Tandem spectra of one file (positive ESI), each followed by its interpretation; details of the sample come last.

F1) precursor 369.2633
strong (>30%): 137.0596 [C8H9O2+] 277.1792 295.1894 [C17H27O4+ (loss of C4H10O)] 305.2103 [C19H29O3+ (loss of C2H8O2)]
medium (5-30%): 81.0699 [C6H9+] 111.0439 [C6H7O2+] 147.1166 [C11H15+] 231.1740 249.1848 [C16H25O2+] 323.2209 [C19H31O4+ (loss of C2H6O)]
Call: Likely formula C21H36O5 ([M+H]+, ion C21H37O5+). A better scan would help confirm this. (p = 0.85). It comes off at 5.1 min.

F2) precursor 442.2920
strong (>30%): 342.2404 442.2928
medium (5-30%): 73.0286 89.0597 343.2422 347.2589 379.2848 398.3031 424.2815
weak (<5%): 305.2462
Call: Precursor loses H2O to 424.2815, CO2 to 398.3031. Candidate ion formulas, none certain: C20H45NO7P+ (score 0.72, explains 86%); C25H41NNaO4+ (score 0.10, explains 88%). Top candidate: [M+H]+ of C20H44NO7P. Under C20H45NO7P+: fragment formulas: 424.2815 C20H43NO6P+, 398.3031 C19H45NO5P+, 342.2404 C15H37NO5P+, 89.0597 C4H9O2+, 73.0286 C3H5O2+. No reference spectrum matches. It comes off at 5.2 min.

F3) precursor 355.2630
strong (>30%): 95.0855 [C7H11+] 117.0698 [C9H9+] 119.0855 [C9H11+] 129.0698 [C10H9+] 131.0855 [C10H11+] 143.0854 [C11H11+] 171.1168 [C13H15+] 267.2099 [C20H27+ (loss of C4H8O2)] 309.2203 [C22H29O+ (loss of C2H6O)] 355.2610 [C24H35O2+ (precursor)]
Call: Likely formula C24H36O3 ([M+H-H2O]+, ion C24H35O2+). Likely class: Fatty Acyls. (p = 0.92). It comes off at 5.2 min.

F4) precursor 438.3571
strong (>30%): 89.0597 388.3209 [C25H42NO2+ (loss of CH6O2)] 406.3313 [C25H44NO3+ (loss of CH4O)]
medium (5-30%): 57.0703 [C4H9+] 71.0858 [C5H11+] 133.0858 236.2009 [C15H26NO+] 239.1487 318.2423 407.3347
Call: Likely formula C26H47NO4 ([M+H]+, ion C26H48NO4+). (p = 0.78). It comes off at 5.2 min.

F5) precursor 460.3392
strong (>30%): 216.1361 460.3402 [C28H46NO4+ (precursor)]
medium (5-30%): 73.0286 [C3H5O2+] 89.0597 133.0858 245.1746 [C13H25O4+] 387.2732
weak (<5%): 81.0699 [C6H9+] 88.1121 246.1811
Call: Likely formula C28H42O4 ([M+NH4]+, ion C28H46NO4+). A better scan would help confirm this. (p = 0.73). It comes off at 5.2 min.

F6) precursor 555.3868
strong (>30%): 555.3865 [C29H56NaO8+ (precursor)]
medium (5-30%): 88.0391 155.0103 369.3357 [C23H45O3+] 370.3389
weak (<5%): 57.0705 [C4H9+] 95.0856 [C7H11+] 98.9842 106.0494 275.0732 [C9H16NaO8+]
Call: Likely formula C29H56O8 ([M+Na]+, ion C29H56NaO8+). This ion alone may not settle the call. (p = 0.72). It comes off at 5.2 min.

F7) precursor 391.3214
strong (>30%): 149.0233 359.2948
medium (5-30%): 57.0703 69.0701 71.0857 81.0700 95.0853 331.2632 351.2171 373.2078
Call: Ion formula probably C25H43O3+. A better scan would help confirm this. It comes off at 5.3 min.

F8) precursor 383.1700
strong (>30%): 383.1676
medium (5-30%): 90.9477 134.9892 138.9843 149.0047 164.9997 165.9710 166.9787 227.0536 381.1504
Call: No formula scored well. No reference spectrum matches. It comes off at 5.3 min.

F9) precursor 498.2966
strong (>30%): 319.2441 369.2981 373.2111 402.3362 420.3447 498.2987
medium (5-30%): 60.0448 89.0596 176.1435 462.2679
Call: By mass alone: 89.0596 C4H9O2+, 60.0448 C2H6NO+. Often a marker: 89.0596 (polyethylene glycol unit); isomers are possible. No formula scored well. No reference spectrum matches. It comes off at 5.3 min.

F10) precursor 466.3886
strong (>30%): 434.3629 [C27H48NO3+ (loss of CH4O)]
medium (5-30%): 69.0702 [C5H9+] 101.0960 [C6H13O+] 290.2111 346.2741 348.2896 [C22H38NO2+] 360.2901 364.2845 [C22H38NO3+] 416.3523 [C27H46NO2+ (loss of CH6O2)] 435.3658
Call: Likely formula C28H51NO4 ([M+H]+, ion C28H52NO4+). (p = 0.76). It comes off at 5.3 min.

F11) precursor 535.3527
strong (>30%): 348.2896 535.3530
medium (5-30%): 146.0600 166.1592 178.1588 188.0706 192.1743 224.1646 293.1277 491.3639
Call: Precursor loses CO2 to 491.3639. By mass alone: 166.1592 C11H20N+. Candidate ion formulas, none certain: C33H47N2O4+ (score 0.38, explains 93%). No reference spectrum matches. It comes off at 5.4 min.

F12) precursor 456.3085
strong (>30%): 85.0284 [C4H5O2+] 342.2402 [C20H33NNaO2+] 412.3190 [C25H43NNaO2+ (loss of CO2)] 456.3082 [C26H43NNaO4+ (precursor)]
medium (5-30%): 60.0812 [C3H10N+] 305.2459 343.2441 347.2579 [C22H35O3+] 393.3012 [C24H41O4+ (loss of C2H2NNa)] 438.3041
Call: Ion formula probably C26H43NNaO4+. This ion alone may not settle the call. (p = 0.87). It comes off at 5.4 min.

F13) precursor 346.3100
strong (>30%): 57.0340 [C3H5O+] 57.0703 [C4H9+] 69.0702 [C5H9+] 71.0861 [C5H11+] 75.0443 81.0700 [C6H9+] 83.0855 [C6H11+] 88.1121 [C5H14N+] 95.0854 [C7H11+] 97.1013 [C7H13+]
Call: Ion formula probably C23H40NO+. (p = 0.63). It comes off at 5.4 min.
Chance of each structure for C23H39NO [M+H]+: N-pentyloctadeca-6,9,12,15-tetraenamide, CCC=CCC=CCC=CCC=CCCCCC(=O)NCCCCC: 0.32; N-[(5Z,8Z,11Z,14Z)-icosa-5,8,11,14-tetraenyl]propanamide, CCCCCC=CCC=CCC=CCC=CCCCCNC(=O)CC: 0.03; none of these: 0.65

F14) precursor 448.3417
strong (>30%): 448.3433 [C27H46NO4+ (precursor)]
medium (5-30%): 57.0705 [C4H9+] 69.0703 [C5H9+] 80.9481 81.0702 [C6H9+] 93.0702 [C7H9+] 95.0858 [C7H11+] 97.1013 [C7H13+] 104.9682 109.1013 [C8H13+]
Call: Composition C27H46NO4+; not identified further. A better scan would help confirm this. (p = 0.92). It comes off at 5.4 min.

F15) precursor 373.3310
strong (>30%): 57.0339 [C3H5O+] 67.0545 [C5H7+] 69.0701 [C5H9+] 75.0442 [C3H7O2+] 81.0700 [C6H9+] 83.0856 [C6H11+] 95.0855 [C7H11+] 97.1011 [C7H13+] 109.1012 [C8H13+] 123.1167 [C9H15+]
Call: Likely the lipid MG 19:0 (C22H44O4, [M+H]+). (p = 0.77). It comes off at 5.4 min.

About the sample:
Source given for the study: environmental samples
Acquired on: Q Exactive
Preparation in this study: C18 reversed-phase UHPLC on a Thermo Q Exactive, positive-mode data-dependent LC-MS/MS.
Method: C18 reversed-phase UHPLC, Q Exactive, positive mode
Project: EMP 500 Metabolomics
